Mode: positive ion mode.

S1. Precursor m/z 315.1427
313.1939   0.08; 295.1412   0.09; 285.0553   0.12
280.1340   0.09; 279.1356   0.18; 273.0858   0.10
228.0838   0.10; 207.1004   0.09 [C12H15O3+]; 201.0848   0.08
191.1087   0.12; 178.0947   0.14; 175.1492   0.09 [C13H19+]
167.0689   0.08 [C9H11O3+]; 150.0606   0.15; 149.0580   0.97 [C9H9O2+]
134.0652   0.08; 133.0651   0.32 [C9H9O+]; 108.0518   0.09
107.0490   1.00 [C7H7O+]; 106.0329   0.15; 105.0673   0.15
105.0322   0.38 [C7H5O+]
Tentative composition C15H23O7+. (p = 0.58). It comes off at 3.2 min.

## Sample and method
Organism or sample type: Homo sapiens
Acquired on: maXis
Preparation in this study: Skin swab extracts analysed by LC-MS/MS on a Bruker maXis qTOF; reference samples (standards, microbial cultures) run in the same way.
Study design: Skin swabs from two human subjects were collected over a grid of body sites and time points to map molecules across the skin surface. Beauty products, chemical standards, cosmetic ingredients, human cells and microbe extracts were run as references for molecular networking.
Material: skin swab
Project: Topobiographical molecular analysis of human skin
